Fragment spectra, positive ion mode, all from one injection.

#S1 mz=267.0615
strong (>30%): 136.061 [C4H10NO4+ (loss of C5H2NNaO2)] 267.058 [C9H12N2NaO6+ precursor]
medium (5-30%): 109.103 137.046 138.011 138.046 147.016 [C5H4N2NaO2+ (loss of C4H8O4)] 151.044 152.033 155.043 [C4H8N2NaO3+ (loss of C5H4O3)] 195.116 198.209 234.129 239.163
Assignment: Tentatively Pseudouridine, O=c1[nH]cc(C2OC(CO)C(O)C2O)c(=O)[nH]1 (C9H12N2O6, [M+Na]+). Estimated probability 0.57. Eluted at 0.4 min.
Possible structures for C9H12N2O6 [M+Na]+ (probability): Pseudouridine, O=c1[nH]cc(C2OC(CO)C(O)C2O)c(=O)[nH]1 0.57 | not listed 0.43

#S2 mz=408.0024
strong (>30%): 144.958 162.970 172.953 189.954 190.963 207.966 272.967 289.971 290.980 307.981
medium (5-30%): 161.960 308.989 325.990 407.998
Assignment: Likely inorganic or metal-containing ion. Estimated probability 0.80. Eluted at 0.5 min.

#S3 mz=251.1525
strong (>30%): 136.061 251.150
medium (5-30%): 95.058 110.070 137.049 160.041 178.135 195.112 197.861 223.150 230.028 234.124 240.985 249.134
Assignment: Ion formula probably C12H19N4O2+. A better scan would help confirm this. Eluted at 0.6 min.

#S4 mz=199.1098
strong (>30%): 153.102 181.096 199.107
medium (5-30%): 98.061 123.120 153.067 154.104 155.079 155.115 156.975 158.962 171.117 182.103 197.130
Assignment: The ion is C9H15N2O3+. A better scan would help confirm this. Eluted at 0.6 min.

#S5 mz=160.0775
strong (>30%): 130.065 [C9H8N+ (loss of CH2O)] 160.076 [C10H10NO+ precursor]
medium (5-30%): 115.054 [C9H7+ (loss of CH3NO)] 116.037 116.057 117.056 131.071 132.081 [C9H10N+ (loss of CO)] 142.065 [C10H8N+ (loss of H2O)] 143.074 158.104
weak (<5%): 105.071 [C8H9+ (loss of C2HNO)] 118.919 144.077
Assignment: Ion C10H10NO+, likely [M+H]+ of C10H9NO; structure open. Estimated probability 0.90. Eluted at 0.7 min.
Possible structures for C10H9NO [M+H]+ (probability): quinolin-4-ylmethanol, OCc1ccnc2ccccc12 0.21 | not listed 0.79

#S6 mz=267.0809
strong (>30%): 203.078 [C9H12N2NaO2+ (loss of CH4OS)]
medium (5-30%): 105.038 [C4H9OS+ (loss of C6H7N2NaO2)] 151.091 163.089 [C6H15N2OS+ (loss of C4HNaO2)] 165.057 [C6H13O3S+ (loss of C4H3N2Na)] 169.098 [C8H13N2O2+ (loss of C2H3NaOS)] 176.057 204.086 207.150 221.085 235.073 237.019 262.028 265.078
Assignment: Ion formula probably C10H16N2NaO3S+. A better scan would help confirm this. Estimated probability 0.61. Eluted at 0.7 min.
Possible structures for C10H16N2O3S [M+Na]+ (probability): Cyclo(L-Pro-OMet), C[S+]([O-])CCC1NC(=O)C2CCCN2C1=O 0.22 | not listed 0.78

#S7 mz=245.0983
strong (>30%): 181.097 [C9H13N2O2+ (loss of CH4OS)]
medium (5-30%): 125.071 [C6H9N2O+ (loss of C4H8O2S)] 127.050 [C5H7N2O2+ (loss of C5H10OS)] 153.103 [C8H13N2O+ (loss of C2H4O2S)] 182.101 245.097 [C10H17N2O3S+ precursor]
weak (<5%): 98.057 169.095 227.083 235.073
Assignment: [M+H]+ of C10H16N2O3S; a weak lead is Cyclo(L-Pro-OMet), C[S+]([O-])CCC1NC(=O)C2CCCN2C1=O or something close to it. Likely class: Carboxylic acids and derivatives. Estimated probability 0.60. Eluted at 0.7 min.
Possible structures for C10H16N2O3S [M+H]+ (probability): Cyclo(L-Pro-OMet), C[S+]([O-])CCC1NC(=O)C2CCCN2C1=O 0.60 | not listed 0.40

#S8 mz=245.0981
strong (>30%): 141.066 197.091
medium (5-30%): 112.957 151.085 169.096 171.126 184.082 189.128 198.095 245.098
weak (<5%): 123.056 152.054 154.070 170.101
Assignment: Candidate ion formulas, none certain: C10H17N2O3S+ (74% of fragment height). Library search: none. Eluted at 1.3 min.

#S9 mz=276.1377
strong (>30%): 120.080 [C8H10N+ (loss of C6H8N2O3)] 231.114 [C13H15N2O2+ (loss of CH3NO)] 232.116 259.107 [C14H15N2O3+ (loss of NH3)]
medium (5-30%): 107.049 [C7H7O+ (loss of C7H11N3O2)] 121.086 186.093 [C12H12NO+ (loss of C2H6N2O2)] 194.936 203.116 [C12H15N2O+ (loss of C2H3NO2)] 214.003 232.929 260.112 261.121 276.140
Assignment: [M+H]+ of C14H17N3O3; a weak lead is Cyclo(S-Phe-S-Gln), NC(=O)CCC1NC(=O)C(Cc2ccccc2)NC1=O or something close to it. A better scan would help confirm this. Estimated probability 0.51. Eluted at 1.7 min.
Possible structures for C14H17N3O3 [M+H]+ (probability): Cyclo(S-Phe-S-Gln), NC(=O)CCC1NC(=O)C(Cc2ccccc2)NC1=O 0.51 | not listed 0.49

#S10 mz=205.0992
strong (>30%): 120.080 [C8H10N+ (loss of C3H3NO2)] 177.102 [C10H13N2O+ (loss of CO)] 205.097 [C11H13N2O2+ precursor]
medium (5-30%): 91.054 [C7H7+ (loss of C4H6N2O2)] 103.055 [C8H7+ (loss of C3H6N2O2)] 106.069 114.044 117.058 121.082 130.066 [C9H8N+ (loss of C2H5NO2)] 131.047 [C9H7O+ (loss of C2H6N2O)] 132.081 [C9H10N+ (loss of C2H3NO2)] 148.077 [C9H10NO+ (loss of C2H3NO)] 160.074 [C10H10NO+ (loss of CH3NO)]
Assignment: Ion formula probably C11H13N2O2+. Estimated probability 0.87. Eluted at 1.8 min.
Possible structures for C11H14N2O3 [M+H-H2O]+ (probability): Glycyl-phenylalanine, NCC(=O)NC(Cc1ccccc1)C(=O)O 0.25 | not listed 0.75

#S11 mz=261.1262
strong (>30%): 261.123 [C14H17N2O3+ precursor]
medium (5-30%): 107.049 [C7H7O+ (loss of C7H10N2O2)] 136.075 [C8H10NO+ (loss of C6H7NO2)] 154.074 155.081 [C7H11N2O2+ (loss of C7H6O)] 233.127 [C13H17N2O2+ (loss of CO)]
weak (<5%): 98.062 [C5H8NO+ (loss of C9H9NO2)] 108.051 113.070 [C5H9N2O+ (loss of C9H8O2)] 122.059 [C7H8NO+ (loss of C7H9NO2)] 147.044 [C9H7O2+ (loss of C5H10N2O)] 156.083 188.106 [C12H14NO+ (loss of C2H3NO2)] 212.020
Assignment: [M+H]+ of C14H16N2O3; probably cyclo(tyrosyl-prolyl), O=C1NC(Cc2ccc(O)cc2)C(=O)N2CCCC12 or a near isomer. Estimated probability 0.88. Eluted at 1.9 min.
Possible structures for C14H16N2O3 [M+H]+ (probability): cyclo(tyrosyl-prolyl), O=C1NC(Cc2ccc(O)cc2)C(=O)N2CCCC12 0.88 | not listed 0.12

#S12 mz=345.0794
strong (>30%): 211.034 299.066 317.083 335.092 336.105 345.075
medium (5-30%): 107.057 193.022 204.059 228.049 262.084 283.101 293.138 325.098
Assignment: Precursor loses CO to 317.083, C2H8NO4P to 204.059. No confident formula. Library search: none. Eluted at 1.9 min.

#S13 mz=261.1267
strong (>30%): 136.076 [C8H10NO+ (loss of C6H7NO2)] 261.123 [C14H17N2O3+ precursor]
medium (5-30%): 107.049 [C7H7O+ (loss of C7H10N2O2)] 154.072 155.080 [C7H11N2O2+ (loss of C7H6O)] 233.128 [C13H17N2O2+ (loss of CO)]
weak (<5%): 91.053 [C7H7+ (loss of C7H10N2O3)] 108.052 113.071 [C5H9N2O+ (loss of C9H8O2)] 119.050 [C8H7O+ (loss of C6H10N2O2)] 137.078 147.044 [C9H7O2+ (loss of C5H10N2O)] 153.065 [C7H9N2O2+ (loss of C7H8O)] 188.106 [C12H14NO+ (loss of C2H3NO2)]
Assignment: [M+H]+ of C14H16N2O3; probably cyclo(tyrosyl-prolyl), O=C1NC(Cc2ccc(O)cc2)C(=O)N2CCCC12 or a near isomer. Estimated probability 0.83. Eluted at 1.9 min.
Possible structures for C14H16N2O3 [M+H]+ (probability): cyclo(tyrosyl-prolyl), O=C1NC(Cc2ccc(O)cc2)C(=O)N2CCCC12 0.83 | not listed 0.17

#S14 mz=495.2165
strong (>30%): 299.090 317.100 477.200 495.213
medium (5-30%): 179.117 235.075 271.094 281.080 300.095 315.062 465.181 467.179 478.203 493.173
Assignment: Precursor loses H2O to 477.200, C2H4 to 467.179. No confident formula. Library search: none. Eluted at 2.0 min.

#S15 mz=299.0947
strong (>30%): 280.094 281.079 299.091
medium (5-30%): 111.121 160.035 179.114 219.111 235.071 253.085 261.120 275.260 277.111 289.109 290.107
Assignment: Ion formula probably C17H15O5+. Eluted at 2.0 min.

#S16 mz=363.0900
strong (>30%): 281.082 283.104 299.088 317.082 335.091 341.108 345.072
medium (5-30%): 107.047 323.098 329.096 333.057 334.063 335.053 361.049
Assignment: Ion formula probably C21H15O6+. A better scan would help confirm this. Eluted at 2.1 min.

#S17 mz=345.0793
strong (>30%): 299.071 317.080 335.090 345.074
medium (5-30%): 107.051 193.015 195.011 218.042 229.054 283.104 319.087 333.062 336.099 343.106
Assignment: Precursor loses CO to 317.080, CH2O2 to 299.071. No confident formula. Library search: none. Eluted at 2.1 min.

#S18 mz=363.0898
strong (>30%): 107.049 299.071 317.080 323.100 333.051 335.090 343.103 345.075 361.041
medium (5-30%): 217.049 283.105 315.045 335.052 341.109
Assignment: Ion formula probably C21H15O6+. A better scan would help confirm this. Some main peaks are unassigned, so the spectrum may be mixed. Eluted at 2.1 min.

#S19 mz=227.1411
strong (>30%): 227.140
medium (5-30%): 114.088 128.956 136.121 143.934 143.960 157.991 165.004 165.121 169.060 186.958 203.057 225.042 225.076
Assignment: Ion formula probably C11H19N2O3+. A better scan would help confirm this. Eluted at 2.2 min.

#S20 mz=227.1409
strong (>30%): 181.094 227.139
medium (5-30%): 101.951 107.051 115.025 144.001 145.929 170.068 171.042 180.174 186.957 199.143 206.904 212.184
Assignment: The ion is C11H19N2O3+. A better scan would help confirm this. Some main peaks are unassigned, so the spectrum may be mixed. Eluted at 2.4 min.

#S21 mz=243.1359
strong (>30%): 197.130 [C10H17N2O2+ (loss of CH2O2)] 225.122 [C11H17N2O3+ (loss of H2O)]
medium (5-30%): 107.051 [C7H7O+ (loss of C4H12N2O3)] 129.062 145.109 151.037 [C8H7O3+ (loss of C3H12N2O)] 171.115 181.092 184.120 198.129 205.073 205.949 230.094 243.138
Assignment: Ion C11H19N2O4+, likely [M+H]+ of C11H18N2O4; structure open. Estimated probability 0.70. Eluted at 2.5 min.
Possible structures for C11H18N2O4 [M+H]+ (probability): PyroglutamylIsoleucine, CCC(C)C(NC(=O)C1CCC(=O)N1)C(=O)O 0.10 | Pyroglutamylleucine, CC(C)CC(NC(=O)C1CCC(=O)N1)C(=O)O 0.04 | not listed 0.86

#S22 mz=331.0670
strong (>30%): 237.053 251.082 [C15H11N2O2+ (loss of C2H2ClF)] 255.065 [C15H12ClN2+ (loss of C2HFO2)] 267.047 273.078 285.061 [C16H11ClFN2+ (loss of CH2O2)] 291.074 303.071 [C16H13ClFN2O+ (loss of CO)] 313.055 [C17H11ClFN2O+ (loss of H2O)] 331.062 [C17H13ClFN2O2+ precursor]
medium (5-30%): 219.043 252.081 [C16H11FNO+ (loss of CH2ClNO)] 283.017 301.031
Assignment: Ion formula probably C17H13ClFN2O2+. A better scan would help confirm this. Estimated probability 0.70. Eluted at 2.7 min.

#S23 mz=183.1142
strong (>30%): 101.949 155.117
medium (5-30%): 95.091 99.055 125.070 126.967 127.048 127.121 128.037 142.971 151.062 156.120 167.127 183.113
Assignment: Ion formula probably C9H15N2O2+. A better scan would help confirm this. Some main peaks are unassigned, so the spectrum may be mixed. Eluted at 2.8 min.

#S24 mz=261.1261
strong (>30%): 120.081 [C8H10N+ (loss of C6H7NO3)] 215.115 [C13H15N2O+ (loss of CH2O2)] 261.123 [C14H17N2O3+ precursor]
medium (5-30%): 96.045 [C5H6NO+ (loss of C9H11NO2)] 103.053 [C8H7+ (loss of C6H10N2O3)] 170.068 170.097 [C12H12N+ (loss of C2H5NO3)] 187.123 [C12H15N2+ (loss of C2H2O3)] 199.056 216.119 219.110 [C12H15N2O2+ (loss of C2H2O)] 223.070 233.129 [C13H17N2O2+ (loss of CO)] 243.108
Assignment: Ion C14H17N2O3+, likely [M+H]+ of C14H16N2O3; structure open. Estimated probability 0.82. Eluted at 2.9 min.
Possible structures for C14H16N2O3 [M+H]+ (probability): cyclo(Phe-4-Hyp), O=C1C(Cc2ccccc2)N=C(O)C2CC(O)CN12 0.10 | cyclo(-L-Phe-D-6-Hyp), O=C1C(Cc2ccccc2)N=C(O)C2(O)CCCN12 0.04 | not listed 0.86

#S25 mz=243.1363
strong (>30%): 132.101 [C6H14NO2+ (loss of C5H5NO2)] 197.128 [C10H17N2O2+ (loss of CH2O2)] 243.134 [C11H19N2O4+ precursor]
medium (5-30%): 107.977 129.065 [C5H9N2O2+ (loss of C6H10O2)] 133.103 141.068 143.057 162.044 183.136 187.122 198.129 215.112 225.130
Assignment: Ion C11H19N2O4+, likely [M+H]+ of C11H18N2O4; structure open. Estimated probability 0.84. Eluted at 2.9 min.
Possible structures for C11H18N2O4 [M+H]+ (probability): Pyroglutamylleucine, CC(C)CC(NC(=O)C1CCC(=O)N1)C(=O)O 0.38 | PyroglutamylIsoleucine, CCC(C)C(NC(=O)C1CCC(=O)N1)C(=O)O 0.22 | not listed 0.40

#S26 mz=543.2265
strong (>30%): 283.104
medium (5-30%): 231.101 268.072 284.106 285.116 304.095 317.085 335.084 348.027 351.137 363.081 [C19H16NaO6+ (loss of C9H16N4)] 365.083 [C16H14N4NaO5+ (loss of C12H18O)] 376.892 498.596
Assignment: The ion is C28H32N4NaO6+. A better scan would help confirm this. Estimated probability 0.96. Eluted at 3.1 min.

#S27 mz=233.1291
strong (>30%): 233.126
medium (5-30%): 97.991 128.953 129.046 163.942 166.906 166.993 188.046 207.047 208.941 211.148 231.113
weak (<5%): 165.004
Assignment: Ion formula probably C11H18N2NaO2+. This ion alone may not settle the call. Eluted at 3.1 min.

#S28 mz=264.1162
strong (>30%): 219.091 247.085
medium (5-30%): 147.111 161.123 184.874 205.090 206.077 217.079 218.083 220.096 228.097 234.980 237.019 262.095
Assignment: Precursor loses CH3NO to 219.091. Fragments with one fitting formula: 147.111 C6H15N2O2+. Candidate ion formulas, none certain: C16H14N3O+ (41% of fragment height); C14H19NO2P+ (36% of fragment height). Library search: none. Eluted at 3.3 min.

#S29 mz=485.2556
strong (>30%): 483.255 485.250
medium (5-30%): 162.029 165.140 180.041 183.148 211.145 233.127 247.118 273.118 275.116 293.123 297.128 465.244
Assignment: Precursor loses HF to 465.244. Fragments with one fitting formula: 165.140 C10H17N2+. No confident formula. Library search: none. Eluted at 3.4 min.

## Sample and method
Source given for the study: mixed oral bacterial isolates
MS platform: maXis
Material: biofilm extract
Dataset: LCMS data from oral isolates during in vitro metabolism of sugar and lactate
